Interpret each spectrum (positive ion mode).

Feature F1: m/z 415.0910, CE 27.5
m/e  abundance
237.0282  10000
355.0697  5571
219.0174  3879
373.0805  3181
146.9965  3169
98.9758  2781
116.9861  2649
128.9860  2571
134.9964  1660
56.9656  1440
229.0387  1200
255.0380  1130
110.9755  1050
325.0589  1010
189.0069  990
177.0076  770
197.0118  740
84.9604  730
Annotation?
Probably not a sample metabolite as such: calcium adduct ion, CaC16H23O10+. Confidence 0.73.

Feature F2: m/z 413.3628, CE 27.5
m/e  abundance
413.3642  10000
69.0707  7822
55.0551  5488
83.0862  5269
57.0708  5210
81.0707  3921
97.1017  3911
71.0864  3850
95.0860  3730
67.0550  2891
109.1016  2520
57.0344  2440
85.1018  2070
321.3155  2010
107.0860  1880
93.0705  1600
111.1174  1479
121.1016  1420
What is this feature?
Composition C25H49O4+; not identified further. Confidence 1.00.
Assigned peaks: 55.0551 = C4H7+ | 57.0344 = C3H5O+ | 57.0708 = C4H9+ | 67.0550 = C5H7+ | 69.0707 = C5H9+ | 71.0864 = C5H11+ | 81.0707 = C6H9+ | 83.0862 = C6H11+ | 85.1018 = C6H13+ | 93.0705 = C7H9+ | 95.0860 = C7H11+ | 97.1017 = C7H13+ | 107.0860 = C8H11+ | 109.1016 = C8H13+ | 111.1174 = C8H15+ | 121.1016 = C9H13+ | 321.3155 = C22H41O+ | 413.3642 = C25H49O4+ precursor

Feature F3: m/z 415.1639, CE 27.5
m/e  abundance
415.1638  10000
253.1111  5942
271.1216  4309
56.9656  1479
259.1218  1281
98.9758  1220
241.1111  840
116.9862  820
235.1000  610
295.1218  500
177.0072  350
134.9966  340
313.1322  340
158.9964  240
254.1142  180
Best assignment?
Precursor loses C6H10O5 to 253.1111, C6H12O6 to 235.1000. No formula scored well. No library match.

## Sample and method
Organism listed for the study: Taraxacum mongolicum
Mass spectrometer: Q Exactive
Study: Reference metabolome of Taraxacum mongolicum, several tissues, redundant spectra removed
